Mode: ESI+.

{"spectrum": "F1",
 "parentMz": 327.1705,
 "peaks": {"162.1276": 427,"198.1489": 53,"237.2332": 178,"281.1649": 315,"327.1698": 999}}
Likely formula C19H22N2O3 ([M+H]+, ion C19H23N2O3+). Estimated probability 0.78. tR 7.7 min.
Assigned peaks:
327.1698 C19H23N2O3+ (precursor)
281.1649 C18H21N2O+ loss of CH2O2
162.1276 C11H16N+

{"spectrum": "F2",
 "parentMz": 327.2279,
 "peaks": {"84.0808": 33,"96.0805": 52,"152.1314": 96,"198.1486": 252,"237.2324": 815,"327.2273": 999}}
Tentative formulas, best first: C17H31N2O4+, score 0.69. If C17H31N2O4+: fragment formulas: 237.2324 C15H29N2+, 198.1486 C11H20NO2+, 96.0805 C6H10N+, 84.0808 C5H10N+. tR 7.8 min.

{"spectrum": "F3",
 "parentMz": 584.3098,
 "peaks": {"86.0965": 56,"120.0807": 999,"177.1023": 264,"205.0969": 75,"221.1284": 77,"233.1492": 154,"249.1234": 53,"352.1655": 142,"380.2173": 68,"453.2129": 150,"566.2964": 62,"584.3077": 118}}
Fragments with one fitting formula: 120.0807 C8H10N+, 86.0965 C5H12N+. Possible markers: 120.0807 (phenylalanine immonium). tR 7.9 min.

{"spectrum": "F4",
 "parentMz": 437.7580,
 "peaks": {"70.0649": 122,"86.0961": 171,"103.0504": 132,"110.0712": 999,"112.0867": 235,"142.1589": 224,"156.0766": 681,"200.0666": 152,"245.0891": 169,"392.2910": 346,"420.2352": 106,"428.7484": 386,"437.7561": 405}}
Fragments with one fitting formula: 142.1589 C9H20N+, 86.0961 C5H12N+, 70.0649 C4H8N+. Possible markers: 86.0961 (leucine or isoleucine immonium). tR 8.0 min.

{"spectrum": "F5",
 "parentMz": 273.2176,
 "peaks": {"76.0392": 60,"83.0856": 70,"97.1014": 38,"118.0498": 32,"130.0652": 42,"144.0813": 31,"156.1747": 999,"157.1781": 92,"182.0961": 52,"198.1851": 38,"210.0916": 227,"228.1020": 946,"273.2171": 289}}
Likely formula C14H28N2O3 ([M+H]+, ion C14H29N2O3+). tR 8.2 min.

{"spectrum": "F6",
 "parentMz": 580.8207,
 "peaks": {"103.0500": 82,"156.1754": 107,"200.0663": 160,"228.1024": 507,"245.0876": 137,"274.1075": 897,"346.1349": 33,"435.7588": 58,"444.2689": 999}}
Fragments with one fitting formula: 156.1754 C10H22N+, 103.0500 C3H7N2O2+. tR 8.2 min.

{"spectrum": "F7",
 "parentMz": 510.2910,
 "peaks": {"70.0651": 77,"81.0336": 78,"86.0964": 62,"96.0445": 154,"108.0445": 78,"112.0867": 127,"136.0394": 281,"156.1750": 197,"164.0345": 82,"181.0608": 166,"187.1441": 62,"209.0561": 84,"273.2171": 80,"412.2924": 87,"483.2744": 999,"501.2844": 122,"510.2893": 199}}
Fragments with one fitting formula: 156.1750 C10H22N+, 86.0964 C5H12N+, 70.0651 C4H8N+. tR 8.4 min.

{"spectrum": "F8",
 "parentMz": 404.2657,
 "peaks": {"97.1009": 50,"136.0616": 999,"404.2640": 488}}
Likely formula C21H33N5O3 ([M+H]+, ion C21H34N5O3+). Class: Imidazopyrimidines. Estimated probability 0.86. tR 8.8 min.
Possible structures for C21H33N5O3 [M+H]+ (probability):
O=C(O)CCCCCCCCCCCCCCC(=O)Nc1ncnc2nc[nH]c12 (in silico) (0.23)
something else (0.77)
Assigned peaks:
404.2640 C21H34N5O3+ (precursor)
136.0616 C5H6N5+
97.1009 C7H13+

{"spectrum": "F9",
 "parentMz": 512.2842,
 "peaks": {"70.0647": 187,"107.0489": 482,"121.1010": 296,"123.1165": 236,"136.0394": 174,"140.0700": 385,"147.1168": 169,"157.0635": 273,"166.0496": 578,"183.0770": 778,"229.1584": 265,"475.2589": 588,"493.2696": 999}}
Fragments with one fitting formula: 147.1168 C11H15+, 123.1165 C9H15+, 121.1010 C9H13+, 70.0647 C4H8N+. Possible markers: 70.0647 (proline immonium). tR 9.0 min.

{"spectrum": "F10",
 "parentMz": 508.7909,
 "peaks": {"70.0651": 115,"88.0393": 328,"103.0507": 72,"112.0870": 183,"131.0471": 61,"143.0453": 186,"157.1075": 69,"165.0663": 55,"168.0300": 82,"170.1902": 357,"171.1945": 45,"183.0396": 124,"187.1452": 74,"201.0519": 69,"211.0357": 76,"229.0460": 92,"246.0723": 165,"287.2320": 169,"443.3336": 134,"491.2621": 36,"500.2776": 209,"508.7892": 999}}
Fragments with one fitting formula: 170.1902 C11H24N+, 157.1075 C6H13N4O+, 88.0393 C3H6NO2+, 70.0651 C4H8N+. Possible markers: 70.0651 (proline immonium). tR 9.0 min.

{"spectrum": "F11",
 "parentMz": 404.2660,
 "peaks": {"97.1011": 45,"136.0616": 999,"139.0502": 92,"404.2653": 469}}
Likely formula C21H33N5O3 ([M+H]+, ion C21H34N5O3+). Estimated probability 0.76. tR 9.1 min.
Possible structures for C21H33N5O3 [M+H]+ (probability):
O=C(O)CCCCCCCCCCCCCCC(=O)Nc1ncnc2nc[nH]c12 (in silico) (0.14)
something else (0.86)
Assigned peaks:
404.2653 C21H34N5O3+ (precursor)
139.0502 C6H7N2O2+
136.0616 C5H6N5+
97.1011 C7H13+

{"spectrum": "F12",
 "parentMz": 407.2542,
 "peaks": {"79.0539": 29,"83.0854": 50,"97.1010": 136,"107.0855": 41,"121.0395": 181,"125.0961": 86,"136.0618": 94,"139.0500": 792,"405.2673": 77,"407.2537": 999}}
Likely formula C22H34N2O5 ([M+H]+, ion C22H35N2O5+). Estimated probability 0.84. tR 9.1 min.
Assigned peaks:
407.2537 C22H35N2O5+ (precursor)
139.0500 C6H7N2O2+
125.0961 C8H13O+
121.0395 C6H5N2O+
107.0855 C8H11+
97.1010 C7H13+
83.0854 C6H11+

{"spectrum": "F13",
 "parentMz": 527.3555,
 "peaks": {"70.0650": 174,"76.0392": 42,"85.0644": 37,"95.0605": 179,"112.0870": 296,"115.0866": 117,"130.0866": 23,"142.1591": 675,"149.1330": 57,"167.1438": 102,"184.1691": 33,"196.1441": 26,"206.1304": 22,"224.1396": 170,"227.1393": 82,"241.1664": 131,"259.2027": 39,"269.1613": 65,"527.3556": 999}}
Tentative composition C25H47N6O6+. Estimated probability 0.66. tR 9.8 min.
Assigned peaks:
527.3556 C25H47N6O6+ (precursor)
269.1613 C12H21N4O3+
259.2027 C13H27N2O3+
241.1664 C11H21N4O2+
227.1393 C11H19N2O3+
224.1396 C11H18N3O2+
184.1691 C11H22NO+
167.1438 C11H19O+
149.1330 C11H17+
142.1591 C9H20N+
115.0866 C5H11N2O+
112.0870 C5H10N3+
95.0605 C5H7N2+
85.0644 C5H9O+
76.0392 C2H6NO2+
70.0650 C4H8N+

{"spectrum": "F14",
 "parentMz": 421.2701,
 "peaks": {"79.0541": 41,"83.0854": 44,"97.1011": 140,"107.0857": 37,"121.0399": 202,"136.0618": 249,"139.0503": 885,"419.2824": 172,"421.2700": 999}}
Fragments with one fitting formula: 97.1011 C7H13+, 83.0854 C6H11+. tR 9.8 min.

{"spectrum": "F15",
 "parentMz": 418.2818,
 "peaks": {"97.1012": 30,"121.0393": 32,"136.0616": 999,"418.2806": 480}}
Likely formula C22H35N5O3 ([M+H]+, ion C22H36N5O3+). Estimated probability 0.75. tR 9.9 min.
Assigned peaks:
418.2806 C22H36N5O3+ (precursor)
136.0616 C5H6N5+

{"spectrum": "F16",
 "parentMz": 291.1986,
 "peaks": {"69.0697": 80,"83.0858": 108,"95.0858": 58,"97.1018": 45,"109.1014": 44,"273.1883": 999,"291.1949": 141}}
Likely formula C15H30O3S ([M+H]+, ion C15H31O3S+). Estimated probability 0.74. tR 10.1 min.
Assigned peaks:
273.1883 C15H29O2S+ loss of H2O
109.1014 C8H13+
97.1018 C7H13+
95.0858 C7H11+
83.0858 C6H11+
69.0697 C5H9+

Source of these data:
Sample origin: Pseudoalteromonas
Acquired on: impact II
Strain: Of7-H1
Medium: agar
Extract: Wet
Data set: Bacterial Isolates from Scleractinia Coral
